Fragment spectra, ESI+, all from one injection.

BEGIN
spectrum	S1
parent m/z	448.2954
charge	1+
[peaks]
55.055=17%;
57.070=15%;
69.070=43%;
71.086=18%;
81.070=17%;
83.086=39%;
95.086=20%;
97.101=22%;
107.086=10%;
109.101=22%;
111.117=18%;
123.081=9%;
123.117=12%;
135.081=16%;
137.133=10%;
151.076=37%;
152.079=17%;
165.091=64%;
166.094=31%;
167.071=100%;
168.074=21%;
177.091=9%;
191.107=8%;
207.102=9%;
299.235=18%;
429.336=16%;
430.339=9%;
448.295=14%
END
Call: Fragments with one fitting formula: 167.071 C9H11O3+, 165.091 C10H13O2+, 151.076 C9H11O2+, 137.133 C10H17+, 135.081 C9H11O+, 123.117 C9H15+, 123.081 C8H11O+, 111.117 C8H15+, 109.101 C8H13+, 107.086 C8H11+, 97.101 C7H13+, 95.086 C7H11+, 83.086 C6H11+, 81.070 C6H9+, 71.086 C5H11+, 69.070 C5H9+, 57.070 C4H9+, 55.055 C4H7+. Observed at 405 s.

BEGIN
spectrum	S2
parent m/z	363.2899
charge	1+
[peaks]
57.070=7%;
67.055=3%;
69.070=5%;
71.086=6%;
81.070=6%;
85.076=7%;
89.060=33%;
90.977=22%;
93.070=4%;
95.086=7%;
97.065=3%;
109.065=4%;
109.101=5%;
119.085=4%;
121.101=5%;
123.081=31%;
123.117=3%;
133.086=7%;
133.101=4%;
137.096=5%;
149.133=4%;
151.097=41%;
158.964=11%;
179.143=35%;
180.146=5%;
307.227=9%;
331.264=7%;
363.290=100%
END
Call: Ion formula C23H39O3+; adduct and structure open. This scan alone may not settle the call. Observed at 396 s.
Possible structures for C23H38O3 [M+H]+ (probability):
methyl 11-(3,4-dimethyl-5-pentylfuran-2-yl)undec-10-enoate, CCCCCc1oc(C=CCCCCCCCCC(=O)OC)c(C)c1C (0.15)
not listed (0.85)
Peak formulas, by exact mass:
57.070 = C4H9+
67.055 = C5H7+
69.070 = C5H9+
71.086 = C5H11+
81.070 = C6H9+
93.070 = C7H9+
95.086 = C7H11+
97.065 = C6H9O+
109.065 = C7H9O+
109.101 = C8H13+
119.085 = C9H11+
123.081 = C8H11O+
123.117 = C9H15+
133.101 = C10H13+
137.096 = C9H13O+
149.133 = C11H17+
179.143 = C12H19O+ (C11H20O2 lost)
307.227 = C19H31O3+ (C4H8 lost)
331.264 = C22H35O2+ (CH4O lost)
363.290 = C23H39O3+ precursor

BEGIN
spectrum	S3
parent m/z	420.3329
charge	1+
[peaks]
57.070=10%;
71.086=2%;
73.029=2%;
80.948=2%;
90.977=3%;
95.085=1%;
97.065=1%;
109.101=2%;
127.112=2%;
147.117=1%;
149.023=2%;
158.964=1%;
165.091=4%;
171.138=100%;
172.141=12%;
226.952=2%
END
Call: Likely Triethylene glycol bis(2-ethylhexanoate), CCCCC(CC)C(=O)OCCOCCOCCOC(=O)C(CC)CCCC (C22H42O6, [M+NH4]+). Observed at 395 s.
Possible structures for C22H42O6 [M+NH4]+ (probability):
Triethylene glycol bis(2-ethylhexanoate), CCCCC(CC)C(=O)OCCOCCOCCOC(=O)C(CC)CCCC (0.85)
not listed (0.15)
Peak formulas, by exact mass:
57.070 = C4H9+ from *CCCC
171.138 = C10H19O2+ from *CCOC(=O)C(CC)CCCC

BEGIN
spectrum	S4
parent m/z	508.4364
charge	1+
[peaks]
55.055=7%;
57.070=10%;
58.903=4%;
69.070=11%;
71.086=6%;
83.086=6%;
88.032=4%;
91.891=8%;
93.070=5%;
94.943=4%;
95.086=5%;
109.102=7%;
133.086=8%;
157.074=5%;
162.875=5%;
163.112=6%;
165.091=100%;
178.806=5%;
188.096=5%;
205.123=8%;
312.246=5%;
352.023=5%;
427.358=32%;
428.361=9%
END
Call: Ion C31H58NO4+, likely [M+NH4]+ of C31H54O4; structure open. Class: Prenol lipids. Observed at 401 s.
Peak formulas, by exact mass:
55.055 = C4H7+
57.070 = C4H9+
69.070 = C5H9+
71.086 = C5H11+
83.086 = C6H11+
93.070 = C7H9+
95.086 = C7H11+
109.102 = C8H13+
163.112 = C11H15O+
165.091 = C10H13O2+
205.123 = C13H17O2+
427.358 = C29H47O2+ (C2H11NO2 lost)

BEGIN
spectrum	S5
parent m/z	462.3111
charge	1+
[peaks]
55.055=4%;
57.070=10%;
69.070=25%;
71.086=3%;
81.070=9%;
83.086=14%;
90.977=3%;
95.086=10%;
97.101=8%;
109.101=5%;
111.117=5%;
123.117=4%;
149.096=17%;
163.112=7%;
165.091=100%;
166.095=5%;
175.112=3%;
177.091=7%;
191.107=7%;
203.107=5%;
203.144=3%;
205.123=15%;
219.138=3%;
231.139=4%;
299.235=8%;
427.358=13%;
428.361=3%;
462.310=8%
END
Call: Fragments with one fitting formula: 165.091 C10H13O2+, 163.112 C11H15O+, 149.096 C10H13O+, 97.101 C7H13+, 95.086 C7H11+, 83.086 C6H11+, 81.070 C6H9+, 69.070 C5H9+, 57.070 C4H9+. Observed at 398 s.

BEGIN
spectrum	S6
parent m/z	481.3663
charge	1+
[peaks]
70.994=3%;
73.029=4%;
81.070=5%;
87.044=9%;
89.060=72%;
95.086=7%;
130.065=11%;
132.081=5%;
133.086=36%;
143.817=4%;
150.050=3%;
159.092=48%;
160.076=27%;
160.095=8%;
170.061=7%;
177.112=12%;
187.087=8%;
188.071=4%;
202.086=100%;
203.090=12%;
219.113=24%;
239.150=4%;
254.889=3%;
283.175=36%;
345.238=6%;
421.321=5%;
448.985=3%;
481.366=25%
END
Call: Tentative composition C30H50NaO3+. This ion alone may not settle the call. Some main peaks are unassigned, so the spectrum may be mixed. Observed at 402 s.

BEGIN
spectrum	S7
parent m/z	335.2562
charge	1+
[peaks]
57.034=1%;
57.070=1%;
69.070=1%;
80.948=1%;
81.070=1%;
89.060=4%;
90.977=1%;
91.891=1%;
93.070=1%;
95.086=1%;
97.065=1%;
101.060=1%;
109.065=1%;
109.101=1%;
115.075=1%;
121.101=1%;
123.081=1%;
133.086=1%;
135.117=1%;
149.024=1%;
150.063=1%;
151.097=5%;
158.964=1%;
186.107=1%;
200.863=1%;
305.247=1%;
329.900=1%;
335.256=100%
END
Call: Ion formula C19H36NaO3+; adduct and structure open. Class: Fatty Acyls. This ion alone may not settle the call. Observed at 404 s.
Peak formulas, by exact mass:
57.034 = C3H5O+
57.070 = C4H9+
69.070 = C5H9+
81.070 = C6H9+
93.070 = C7H9+
95.086 = C7H11+
97.065 = C6H9O+
101.060 = C5H9O2+
109.065 = C7H9O+
109.101 = C8H13+
115.075 = C6H11O2+
123.081 = C8H11O+
135.117 = C10H15+
335.256 = C19H36NaO3+ precursor

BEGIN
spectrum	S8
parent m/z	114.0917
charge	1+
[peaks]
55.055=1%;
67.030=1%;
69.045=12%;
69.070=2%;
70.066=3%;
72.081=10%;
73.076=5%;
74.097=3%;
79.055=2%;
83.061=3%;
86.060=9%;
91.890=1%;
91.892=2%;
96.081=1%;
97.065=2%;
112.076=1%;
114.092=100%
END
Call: Ion C6H12NO+, likely [M+H]+ of C6H11NO; structure open. This scan alone may not settle the call. Observed at 400 s.
Possible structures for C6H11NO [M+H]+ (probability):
Caprolactam, OC1=NCCCCC1 (0.20)
4-(ethylamino)but-3-en-2-one, CCNC=CC(C)=O (0.10)
4-iminohexan-2-one, CCC(=N)CC(C)=O (0.07)
not listed (0.63)
Peak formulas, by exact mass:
55.055 = C4H7+ (C2H5NO lost)
69.070 = C5H9+ (CH3NO lost)
70.066 = C4H8N+ (C2H4O lost)
72.081 = C4H10N+ (C2H2O lost)
79.055 = C6H7+ (H2O + NH3 lost)
86.060 = C4H8NO+ (C2H4 lost)
96.081 = C6H10N+ (H2O lost)
97.065 = C6H9O+ (NH3 lost)
114.092 = C6H12NO+ precursor

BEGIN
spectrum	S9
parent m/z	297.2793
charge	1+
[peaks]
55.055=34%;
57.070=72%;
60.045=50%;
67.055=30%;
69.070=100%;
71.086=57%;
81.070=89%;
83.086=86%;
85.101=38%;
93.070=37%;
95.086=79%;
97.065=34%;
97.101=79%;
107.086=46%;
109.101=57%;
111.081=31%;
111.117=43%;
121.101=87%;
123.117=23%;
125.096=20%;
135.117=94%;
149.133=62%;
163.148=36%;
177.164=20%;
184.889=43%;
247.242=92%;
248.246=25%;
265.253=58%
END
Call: A weak lead: FA 18:1 methyl ester, C19H36O2, [M+H]+. Observed at 396 s.
Peak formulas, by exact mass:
55.055 = C4H7+
57.070 = C4H9+
67.055 = C5H7+
69.070 = C5H9+
71.086 = C5H11+
81.070 = C6H9+
83.086 = C6H11+
85.101 = C6H13+
93.070 = C7H9+
95.086 = C7H11+
97.065 = C6H9O+
97.101 = C7H13+
107.086 = C8H11+ (C11H26O2 lost)
109.101 = C8H13+ (C11H24O2 lost)
111.081 = C7H11O+ (C12H26O lost)
111.117 = C8H15+ (C11H22O2 lost)
123.117 = C9H15+ (C10H22O2 lost)
125.096 = C8H13O+ (C11H24O lost)
135.117 = C10H15+ (C9H22O2 lost)
149.133 = C11H17+ (C8H20O2 lost)
163.148 = C12H19+ (C7H18O2 lost)
247.242 = C18H31+ (CH6O2 lost)
265.253 = C18H33O+ (CH4O lost)

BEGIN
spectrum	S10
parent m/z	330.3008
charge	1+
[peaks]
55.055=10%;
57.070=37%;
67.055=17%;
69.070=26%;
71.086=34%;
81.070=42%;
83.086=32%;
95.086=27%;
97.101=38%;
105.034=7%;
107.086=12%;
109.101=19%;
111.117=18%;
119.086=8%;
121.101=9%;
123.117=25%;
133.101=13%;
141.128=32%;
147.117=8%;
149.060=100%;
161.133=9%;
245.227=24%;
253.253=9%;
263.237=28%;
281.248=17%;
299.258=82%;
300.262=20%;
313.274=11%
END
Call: Ion formula C19H40NO3+; adduct and structure open. Class: Fatty Acyls. Observed at 404 s.
Peak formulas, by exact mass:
55.055 = C4H7+
57.070 = C4H9+
67.055 = C5H7+
69.070 = C5H9+
71.086 = C5H11+
81.070 = C6H9+
83.086 = C6H11+
95.086 = C7H11+
97.101 = C7H13+
107.086 = C8H11+
109.101 = C8H13+
111.117 = C8H15+
119.086 = C9H11+
123.117 = C9H15+
133.101 = C10H13+ (C9H27NO3 lost)
141.128 = C9H17O+ (C10H23NO2 lost)
147.117 = C11H15+ (C8H25NO3 lost)
161.133 = C12H17+ (C7H23NO3 lost)
245.227 = C18H29+ (CH11NO3 lost)
253.253 = C17H33O+ (C2H7NO2 lost)
263.237 = C18H31O+ (CH9NO2 lost)
281.248 = C18H33O2+ (CH7NO lost)
299.258 = C18H35O3+ (CH5N lost)
313.274 = C19H37O3+ (NH3 lost)

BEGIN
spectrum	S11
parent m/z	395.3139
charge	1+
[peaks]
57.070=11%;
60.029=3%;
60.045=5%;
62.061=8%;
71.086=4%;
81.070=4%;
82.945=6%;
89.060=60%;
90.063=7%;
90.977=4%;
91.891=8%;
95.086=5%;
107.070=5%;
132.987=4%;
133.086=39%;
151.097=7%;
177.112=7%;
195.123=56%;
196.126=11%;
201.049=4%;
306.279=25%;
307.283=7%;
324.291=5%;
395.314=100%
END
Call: Ion C22H44NaO4+, likely [M+Na]+ of C22H44O4; structure open. Observed at 403 s.
Peak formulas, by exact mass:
57.070 = C4H9+
71.086 = C5H11+
81.070 = C6H9+
95.086 = C7H11+
107.070 = C4H11O3+
151.097 = C6H15O4+
395.314 = C22H44NaO4+ precursor

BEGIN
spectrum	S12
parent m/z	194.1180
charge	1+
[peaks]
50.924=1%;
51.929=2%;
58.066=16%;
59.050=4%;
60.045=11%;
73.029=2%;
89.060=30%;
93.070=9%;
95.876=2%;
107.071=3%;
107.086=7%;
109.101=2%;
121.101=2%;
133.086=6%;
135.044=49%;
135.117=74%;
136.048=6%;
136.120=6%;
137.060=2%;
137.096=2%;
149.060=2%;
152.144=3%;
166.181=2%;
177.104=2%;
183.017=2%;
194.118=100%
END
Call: Tentative composition C11H16NO2+. Observed at 399 s.
Possible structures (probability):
(3-carboxyphenyl)methyl-trimethylazanium, C[N+](C)(C)Cc1cccc(C(=O)O)c1 as [M]+ (0.30)
(4-carboxyphenyl)methyl-trimethylazanium, C[N+](C)(C)Cc1ccc(C(=O)O)cc1 as [M]+ (0.17)
1,3-Benzodioxolylbutanamine, CCC(N)Cc1ccc2c(c1)OCO2 as [M+H]+ (0.07)
not listed (0.46)
Peak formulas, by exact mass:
58.066 = C3H8N+ (C8H8O2 lost)
59.050 = C3H7O+ (C8H9NO lost)
60.045 = C2H6NO+ (C9H10O lost)
93.070 = C7H9+ (C4H7NO2 lost)
107.086 = C8H11+ (C3H5NO2 lost)
135.044 = C8H7O2+ (C3H9N lost)
135.117 = C10H15+ (CHNO2 lost)
194.118 = C11H16NO2+ precursor

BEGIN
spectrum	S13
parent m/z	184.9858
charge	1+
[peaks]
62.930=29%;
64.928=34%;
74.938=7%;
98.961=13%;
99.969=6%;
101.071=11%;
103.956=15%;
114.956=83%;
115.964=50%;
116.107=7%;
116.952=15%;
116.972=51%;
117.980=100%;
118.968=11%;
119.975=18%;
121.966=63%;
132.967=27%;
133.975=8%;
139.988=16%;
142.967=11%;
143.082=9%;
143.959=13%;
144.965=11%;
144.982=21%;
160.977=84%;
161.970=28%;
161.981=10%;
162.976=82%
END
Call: Likely inorganic or metal-containing ion. Observed at 397 s.

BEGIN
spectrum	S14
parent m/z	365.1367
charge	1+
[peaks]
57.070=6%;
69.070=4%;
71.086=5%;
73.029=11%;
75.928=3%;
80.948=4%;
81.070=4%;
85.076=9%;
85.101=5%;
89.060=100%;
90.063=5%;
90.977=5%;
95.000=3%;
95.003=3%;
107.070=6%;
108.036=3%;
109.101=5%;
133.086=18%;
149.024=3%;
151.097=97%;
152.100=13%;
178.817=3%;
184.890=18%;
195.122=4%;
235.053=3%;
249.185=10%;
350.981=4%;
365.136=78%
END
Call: Tentatively Di(propylene glycol) dibenzoate, CC(COCC(C)OC(=O)c1ccccc1)OC(=O)c1ccccc1 (C20H22O5, [M+Na]+). Class: Benzene and substituted derivatives. This ion alone may not settle the call. Observed at 398 s.
Peak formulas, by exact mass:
57.070 = C4H9+
71.086 = C5H11+
73.029 = C3H5O2+
81.070 = C6H9+
85.101 = C6H13+
107.070 = C4H11O3+
109.101 = C8H13+
151.097 = C6H15O4+
365.136 = C20H22NaO5+ precursor

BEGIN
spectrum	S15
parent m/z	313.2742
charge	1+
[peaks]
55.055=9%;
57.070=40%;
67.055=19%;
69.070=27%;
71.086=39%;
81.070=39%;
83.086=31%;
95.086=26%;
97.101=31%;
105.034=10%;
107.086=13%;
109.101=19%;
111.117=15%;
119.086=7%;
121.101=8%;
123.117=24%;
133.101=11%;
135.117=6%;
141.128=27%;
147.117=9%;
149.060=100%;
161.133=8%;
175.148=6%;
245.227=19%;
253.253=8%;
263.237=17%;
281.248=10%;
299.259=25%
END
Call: Ion formula C19H37O3+; adduct and structure open. Class: Fatty Acyls. Observed at 404 s.
Peak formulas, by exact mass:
55.055 = C4H7+
57.070 = C4H9+
67.055 = C5H7+
69.070 = C5H9+
71.086 = C5H11+
81.070 = C6H9+
83.086 = C6H11+
95.086 = C7H11+
97.101 = C7H13+
107.086 = C8H11+
109.101 = C8H13+
111.117 = C8H15+
119.086 = C9H11+ (C10H26O3 lost)
123.117 = C9H15+ (C10H22O3 lost)
133.101 = C10H13+ (C9H24O3 lost)
135.117 = C10H15+ (C9H22O3 lost)
141.128 = C9H17O+ (C10H20O2 lost)
147.117 = C11H15+ (C8H22O3 lost)
161.133 = C12H17+ (C7H20O3 lost)
245.227 = C18H29+ (CH8O3 lost)
253.253 = C17H33O+ (C2H4O2 lost)
263.237 = C18H31O+ (CH6O2 lost)
281.248 = C18H33O2+ (CH4O lost)
299.259 = C18H35O3+ (CH2 lost)

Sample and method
Sample origin: Mus musculus
Mass spectrometer: Q Exactive
Material: feces
Method: C18 positive mode DDA Q Exactive
Data set: Maternal Infant Mouse Antibiotics
